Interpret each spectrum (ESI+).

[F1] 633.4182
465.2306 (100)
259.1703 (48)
Tentatively CCCCCCCCCCCCOCCOCCOCCOCCOCCOCCOCCOCCOCC(=O)OC or a related isomer (C31H62O11, [M+Na]+). Class: Carboxylic acids and derivatives. This ion alone may not settle the call. (p = 0.61). Observed at 20.0 min.

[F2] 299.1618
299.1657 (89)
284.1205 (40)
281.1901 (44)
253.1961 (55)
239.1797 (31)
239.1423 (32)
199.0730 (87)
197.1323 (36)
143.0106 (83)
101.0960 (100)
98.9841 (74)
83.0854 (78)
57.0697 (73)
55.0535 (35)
Peaks explained: 199.0730 C6H16O5P+, 143.0106 C2H8O5P+, 101.0960 C6H13O+. [M+H]+ of C12H27O6P; best candidate, uncertain: Bis(2-butoxyethyl) hydrogen phosphate, CCCCOCCOP(=O)(O)OCCOCCCC. (p = 0.67). Observed at 18.9 min.
Ranked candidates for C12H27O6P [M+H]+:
- Bis(2-butoxyethyl) hydrogen phosphate, CCCCOCCOP(=O)(O)OCCOCCCC 67%
- other 33%

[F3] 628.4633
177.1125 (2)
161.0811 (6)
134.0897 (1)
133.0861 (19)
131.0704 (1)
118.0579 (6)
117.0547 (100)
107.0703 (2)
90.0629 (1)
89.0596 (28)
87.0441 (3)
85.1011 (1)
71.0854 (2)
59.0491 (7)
Peaks explained: 133.0861 C6H13O3+, 117.0547 C5H9O3+, 89.0596 C4H9O2+, 59.0491 C3H7O+. Tentatively CCCCCCCCCCCCOCCOCCOCCOCCOCCOCCOCCOCCOCC(=O)OC or a related isomer (C31H62O11, [M+NH4]+). Class: Carboxylic acids and derivatives. (p = 0.67). Observed at 19.9 min.
Ranked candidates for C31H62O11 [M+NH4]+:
- CCCCCCCCCCCCOCCOCCOCCOCCOCCOCCOCCOCCOCC(=O)OC 67%
- other 33%

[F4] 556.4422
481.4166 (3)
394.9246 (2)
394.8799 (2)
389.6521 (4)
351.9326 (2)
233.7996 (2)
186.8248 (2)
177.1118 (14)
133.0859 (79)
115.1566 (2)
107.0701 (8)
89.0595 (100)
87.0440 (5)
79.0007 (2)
Main product ions: 177.1118 C8H17O4+, 133.0859 C6H13O3+, 89.0595 C4H9O2+. Likely Octaethylene glycol monododecyl ether, CCCCCCCCCCCCOCCOCCOCCOCCOCCOCCOCCOCCO or a close isomer (C28H58O9, [M+NH4]+). (p = 0.70). Observed at 19.1 min.
Ranked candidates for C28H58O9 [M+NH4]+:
- Octaethylene glycol monododecyl ether, CCCCCCCCCCCCOCCOCCOCCOCCOCCOCCOCCOCCO 70%
- other 30%

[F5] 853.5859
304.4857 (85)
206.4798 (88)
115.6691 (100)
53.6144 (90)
Best ion formula, uncertain: C42H86NaO15+. This ion alone may not settle the call. Observed at 18.9 min.

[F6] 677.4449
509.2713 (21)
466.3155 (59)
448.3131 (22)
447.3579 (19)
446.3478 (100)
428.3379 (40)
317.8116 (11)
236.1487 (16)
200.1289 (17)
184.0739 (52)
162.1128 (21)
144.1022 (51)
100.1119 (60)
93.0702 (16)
By mass alone: 162.1128 C7H16NO3+, 144.1022 C7H14NO2+, 100.1119 C6H14N+. Observed at 19.9 min.

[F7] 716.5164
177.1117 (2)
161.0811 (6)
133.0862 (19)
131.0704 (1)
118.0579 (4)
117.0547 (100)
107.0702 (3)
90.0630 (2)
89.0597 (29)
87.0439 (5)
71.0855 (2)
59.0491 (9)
Peaks explained: 133.0862 C6H13O3+, 117.0547 C5H9O3+, 89.0597 C4H9O2+, 59.0491 C3H7O+. Tentatively CCCCCCCCCCCCOCCOCCOCCOCCOCCOCCOCCOCCOCCOCCOCC(=O)OC or a related isomer (C35H70O13, [M+NH4]+). (p = 0.64). Observed at 19.8 min.
Ranked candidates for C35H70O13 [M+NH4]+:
- CCCCCCCCCCCCOCCOCCOCCOCCOCCOCCOCCOCCOCCOCCOCC(=O)OC 64%
- other 36%

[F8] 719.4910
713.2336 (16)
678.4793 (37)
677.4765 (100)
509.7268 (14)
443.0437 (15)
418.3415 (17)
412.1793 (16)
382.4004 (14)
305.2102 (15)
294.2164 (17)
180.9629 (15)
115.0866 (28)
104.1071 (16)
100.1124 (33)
Best ion formula, uncertain: C36H72NaO12+. This ion alone may not settle the call. Observed at 19.6 min.

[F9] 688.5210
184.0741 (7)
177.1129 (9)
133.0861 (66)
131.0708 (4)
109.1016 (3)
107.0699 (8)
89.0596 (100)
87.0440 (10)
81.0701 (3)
C34H74NO12+; most likely C34H70O12 as [M+NH4]+. No structure assigned. (p = 0.87). Observed at 19.0 min.
Ranked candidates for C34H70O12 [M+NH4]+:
- CCCCCCCCCCCCOCCOCCOCCOCCOCCOCCOCCOCCOCCOCCOCCO 36%
- CCCCCCCCCCC(C)OCCOCCOCCOCCOCCOCCOCCOCCOCCOCCOCCO (in silico) 4%
- other 60%

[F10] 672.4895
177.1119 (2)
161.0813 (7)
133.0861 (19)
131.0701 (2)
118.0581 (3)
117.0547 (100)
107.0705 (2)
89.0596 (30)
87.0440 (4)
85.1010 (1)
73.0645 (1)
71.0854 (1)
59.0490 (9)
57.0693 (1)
Main product ions: 161.0813 C7H13O4+, 133.0861 C6H13O3+, 117.0547 C5H9O3+, 89.0596 C4H9O2+, 87.0440 C4H7O2+, 59.0490 C3H7O+. Tentatively CCCCCCCCCCCCOCCOCCOCCOCCOCCOCCOCCOCCOCCOCC(=O)OC or a related isomer (C33H66O12, [M+NH4]+). (p = 0.69). Observed at 19.9 min.
Ranked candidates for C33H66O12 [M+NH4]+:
- CCCCCCCCCCCCOCCOCCOCCOCCOCCOCCOCCOCCOCCOCC(=O)OC 69%
- other 31%

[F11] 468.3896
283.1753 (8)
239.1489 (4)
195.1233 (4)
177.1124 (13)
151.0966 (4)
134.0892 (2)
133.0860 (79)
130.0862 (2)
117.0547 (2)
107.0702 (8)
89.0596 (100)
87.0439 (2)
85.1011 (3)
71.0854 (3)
Assigned ions: 283.1753 C12H27O7+, 239.1489 C10H23O6+, 151.0966 C6H15O4+, 107.0702 C4H11O3+. C24H54NO7+; most likely C24H50O7 as [M+NH4]+. No structure assigned. (p = 0.83). Observed at 19.1 min.
Ranked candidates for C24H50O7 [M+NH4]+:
- Hexaethylene glycol monododecyl ether, CCCCCCCCCCCCOCCOCCOCCOCCOCCOCCO 38%
- CCCCCCCCCCC(C)OCCOCCOCCOCCOCCOCCO (in silico) 5%
- other 57%

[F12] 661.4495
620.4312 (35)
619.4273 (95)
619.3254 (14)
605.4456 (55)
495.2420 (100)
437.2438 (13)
Composition C33H66NaO11+; not identified further. This ion alone may not settle the call. Observed at 19.2 min.

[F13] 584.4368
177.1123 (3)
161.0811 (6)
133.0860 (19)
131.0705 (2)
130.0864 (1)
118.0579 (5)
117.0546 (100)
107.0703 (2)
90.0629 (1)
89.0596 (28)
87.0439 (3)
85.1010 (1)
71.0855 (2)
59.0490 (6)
Assigned ions: 161.0811 C7H13O4+, 133.0860 C6H13O3+, 117.0546 C5H9O3+, 89.0596 C4H9O2+. Tentatively CCCCCCCCCCCCOCCOCCOCCOCCOCCOCCOCCOCC(=O)OC or a related isomer (C29H58O10, [M+NH4]+). Class: Carboxylic acids and derivatives. (p = 0.62). Observed at 20.0 min.
Ranked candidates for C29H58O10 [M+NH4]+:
- CCCCCCCCCCCCOCCOCCOCCOCCOCCOCCOCCOCC(=O)OC 62%
- other 38%

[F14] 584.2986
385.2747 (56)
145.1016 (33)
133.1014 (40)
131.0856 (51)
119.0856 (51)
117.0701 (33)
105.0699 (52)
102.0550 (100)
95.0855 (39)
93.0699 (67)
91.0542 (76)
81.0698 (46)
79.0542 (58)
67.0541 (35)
Peaks explained: 102.0550 C4H8NO2+, 93.0699 C7H9+, 91.0542 C7H7+, 79.0542 C6H7+. Best ion formula, uncertain: C29H47NO9P+. (p = 0.82). Observed at 19.3 min.

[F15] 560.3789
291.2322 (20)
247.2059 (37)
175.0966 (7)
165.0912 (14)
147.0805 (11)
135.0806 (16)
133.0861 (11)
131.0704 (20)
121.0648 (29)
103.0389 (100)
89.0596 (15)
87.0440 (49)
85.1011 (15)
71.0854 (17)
Main product ions: 247.2059 C17H27O+, 103.0389 C4H7O3+, 87.0440 C4H7O2+. Tentatively CCCCCCCCCc1ccc(OCCOCCOCCOCCOCCOCCOCC(=O)O)cc1 or a related isomer (C29H50O9, [M+NH4]+). (p = 0.52). Observed at 19.4 min.
Ranked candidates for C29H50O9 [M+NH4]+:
- CCCCCCCCCc1ccc(OCCOCCOCCOCCOCCOCCOCC(=O)O)cc1 36%
- CCC(C)CCC(CC)c1ccc(OCCOCCOCCOCCOCCOCCOCC(=O)O)cc1 8%
- other 56%

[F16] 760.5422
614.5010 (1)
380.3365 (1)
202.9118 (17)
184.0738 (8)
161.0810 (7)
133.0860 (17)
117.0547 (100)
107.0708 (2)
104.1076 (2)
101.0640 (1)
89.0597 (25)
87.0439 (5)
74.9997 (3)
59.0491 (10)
Fragments: 133.0860 C6H13O3+, 117.0547 C5H9O3+, 89.0597 C4H9O2+. Tentatively CCCCCCCCCCCCOCCOCCOCCOCCOCCOCCOCCOCCOCCOCCOCCOCC(=O)OC or a related isomer (C37H74O14, [M+NH4]+). (p = 0.50). Observed at 19.8 min.
Ranked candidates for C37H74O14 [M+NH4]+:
- CCCCCCCCCCCCOCCOCCOCCOCCOCCOCCOCCOCCOCCOCCOCCOCC(=O)OC 31%
- other 69%

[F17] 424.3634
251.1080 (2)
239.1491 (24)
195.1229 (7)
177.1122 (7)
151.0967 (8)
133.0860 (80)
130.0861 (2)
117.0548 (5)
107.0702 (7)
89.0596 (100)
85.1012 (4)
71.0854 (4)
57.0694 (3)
Assigned ions: 239.1491 C10H23O6+, 195.1229 C8H19O5+, 151.0967 C6H15O4+, 107.0702 C4H11O3+. Likely Laureth-5, CCCCCCCCCCCCOCCOCCOCCOCCOCCO or a close isomer (C22H46O6, [M+NH4]+). (p = 0.79). Observed at 19.2 min.
Ranked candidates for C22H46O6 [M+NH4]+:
- Laureth-5, CCCCCCCCCCCCOCCOCCOCCOCCOCCO 79%
- other 21%

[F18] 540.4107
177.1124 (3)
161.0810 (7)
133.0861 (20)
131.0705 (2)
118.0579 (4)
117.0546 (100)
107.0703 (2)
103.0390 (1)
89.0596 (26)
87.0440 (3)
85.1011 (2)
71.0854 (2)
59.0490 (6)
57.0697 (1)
Fragments: 117.0546 C5H9O3+, 89.0596 C4H9O2+. Likely CCCCCCCCCCCCOCCOCCOCCOCCOCCOCCOCC(=O)OC or a close isomer (C27H54O9, [M+NH4]+). Class: Carboxylic acids and derivatives. (p = 0.76). Observed at 20.1 min.
Ranked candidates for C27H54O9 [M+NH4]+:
- CCCCCCCCCCCCOCCOCCOCCOCCOCCOCCOCC(=O)OC 76%
- other 24%

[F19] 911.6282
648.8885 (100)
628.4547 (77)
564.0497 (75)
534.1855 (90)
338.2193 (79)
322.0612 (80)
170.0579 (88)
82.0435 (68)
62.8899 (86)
Best ion formula, uncertain: C45H92NaO16+. This ion alone may not settle the call. Observed at 19.3 min.

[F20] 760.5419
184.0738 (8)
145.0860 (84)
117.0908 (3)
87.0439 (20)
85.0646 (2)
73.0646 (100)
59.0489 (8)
By mass alone: 145.0860 C7H13O3+, 87.0439 C4H7O2+, 73.0646 C4H9O+. Observed at 19.0 min.

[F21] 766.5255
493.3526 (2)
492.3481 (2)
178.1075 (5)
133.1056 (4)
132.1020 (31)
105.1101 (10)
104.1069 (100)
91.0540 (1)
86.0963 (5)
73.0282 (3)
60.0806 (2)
By mass alone: 132.1020 C6H14NO2+, 104.1069 C5H14NO+. Possible markers: 104.1069 (choline). Observed at 19.8 min.

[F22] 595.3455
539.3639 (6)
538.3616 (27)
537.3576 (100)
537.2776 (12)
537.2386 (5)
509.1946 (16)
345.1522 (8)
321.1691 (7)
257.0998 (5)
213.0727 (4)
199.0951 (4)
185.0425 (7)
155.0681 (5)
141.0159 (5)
Composition C30H52NaO10+; not identified further. A better scan would help confirm this. Observed at 18.8 min.

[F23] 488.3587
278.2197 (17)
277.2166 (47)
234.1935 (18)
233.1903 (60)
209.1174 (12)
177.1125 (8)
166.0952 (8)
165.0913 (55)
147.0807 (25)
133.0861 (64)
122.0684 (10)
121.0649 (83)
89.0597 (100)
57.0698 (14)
[M+NH4]+ of C26H46O7; best candidate, uncertain: CC(C)(C)CC(C)(C)c1ccc(OCCOCCOCCOCCOCCOCCO)cc1. (p = 0.70). Observed at 18.8 min.
Ranked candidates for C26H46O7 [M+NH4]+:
- CC(C)(C)CC(C)(C)c1ccc(OCCOCCOCCOCCOCCOCCO)cc1 70%
- other 30%

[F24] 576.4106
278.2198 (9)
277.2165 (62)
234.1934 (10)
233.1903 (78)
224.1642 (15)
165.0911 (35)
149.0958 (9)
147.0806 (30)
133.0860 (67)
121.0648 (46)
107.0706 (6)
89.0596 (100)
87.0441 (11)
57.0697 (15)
Fragment formulas: 277.2165 C18H29O2+, 233.1903 C16H25O+, 133.0860 C6H13O3+, 89.0596 C4H9O2+. [M+NH4]+ of C30H54O9; best candidate, uncertain: Anapoe-X-114, CC(C)(C)CC(C)(C)c1ccc(OCCOCCOCCOCCOCCOCCOCCOCCO)cc1. (p = 0.51). Observed at 18.8 min.
Ranked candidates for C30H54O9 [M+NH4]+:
- Anapoe-X-114, CC(C)(C)CC(C)(C)c1ccc(OCCOCCOCCOCCOCCOCCOCCOCCO)cc1 51%
- CCCCCCCCc1ccc(OCCOCCOCCOCCOCCOCCOCCOCCO)cc1 11%
- other 38%

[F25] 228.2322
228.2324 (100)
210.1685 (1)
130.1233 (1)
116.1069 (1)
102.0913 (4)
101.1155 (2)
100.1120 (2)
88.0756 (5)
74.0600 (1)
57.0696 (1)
Fragments: 102.0913 C5H12NO+, 88.0756 C4H10NO+. Likely Tetradecanamide, CCCCCCCCCCCCCC(N)=O or a close isomer (C14H29NO, [M+H]+). (p = 0.80). Observed at 19.3 min.
Ranked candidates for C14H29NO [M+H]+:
- Tetradecanamide, CCCCCCCCCCCCCC(N)=O 80%
- other 20%

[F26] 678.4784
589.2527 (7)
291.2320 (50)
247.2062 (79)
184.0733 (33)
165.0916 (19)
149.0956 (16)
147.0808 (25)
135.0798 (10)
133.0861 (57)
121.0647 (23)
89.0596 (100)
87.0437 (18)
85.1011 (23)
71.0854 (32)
By mass alone: 133.0861 C6H13O3+, 89.0596 C4H9O2+, 71.0854 C5H11+. Possible markers: 133.0861 (polyethylene glycol unit), 89.0596 (polyethylene glycol unit). Observed at 19.4 min.

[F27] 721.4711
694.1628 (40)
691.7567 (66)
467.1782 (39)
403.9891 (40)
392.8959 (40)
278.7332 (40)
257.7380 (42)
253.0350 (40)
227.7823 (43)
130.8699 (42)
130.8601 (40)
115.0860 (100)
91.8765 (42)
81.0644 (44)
Composition C35H70NaO13+; not identified further. This ion alone may not settle the call. Observed at 19.9 min.

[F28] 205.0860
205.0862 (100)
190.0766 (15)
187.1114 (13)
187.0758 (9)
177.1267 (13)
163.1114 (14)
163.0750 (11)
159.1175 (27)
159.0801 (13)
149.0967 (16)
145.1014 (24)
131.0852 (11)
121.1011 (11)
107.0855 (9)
Neutral losses: H2O to 187.0758, C2H2O to 163.0750, CH2O2 to 159.0801, C2H2O3 to 131.0852. Main product ions: 159.0801 C11H11O+, 149.0967 C10H13O+. Composition C12H13O3+; not identified further. (p = 0.99). Observed at 19.3 min.

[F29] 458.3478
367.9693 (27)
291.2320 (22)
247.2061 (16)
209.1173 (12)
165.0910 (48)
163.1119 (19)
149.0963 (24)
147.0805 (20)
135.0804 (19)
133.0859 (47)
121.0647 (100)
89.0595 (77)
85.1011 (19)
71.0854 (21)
Peaks explained: 165.0910 C10H13O2+, 149.0963 C10H13O+, 121.0647 C8H9O+. Tentatively CCCCCCCCCc1ccc(OCCOCCOCCOCCOCCO)cc1 or a related isomer (C25H44O6, [M+NH4]+). (p = 0.51). Observed at 19.6 min.
Ranked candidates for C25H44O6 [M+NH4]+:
- CCCCCCCCCc1ccc(OCCOCCOCCOCCOCCO)cc1 17%
- CCCCCCC(C)(C)c1ccc(OCCOCCOCCOCCOCCO)cc1 13%
- other 70%

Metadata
Source given for the study: environmental samples
Mass spectrometer: Q Exactive
Preparation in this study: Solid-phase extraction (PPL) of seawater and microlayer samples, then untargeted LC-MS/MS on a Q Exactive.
Sample: extract: solid-phase extraction (PPL); material: total organic matter; setting: seaspray mesocosm
Study: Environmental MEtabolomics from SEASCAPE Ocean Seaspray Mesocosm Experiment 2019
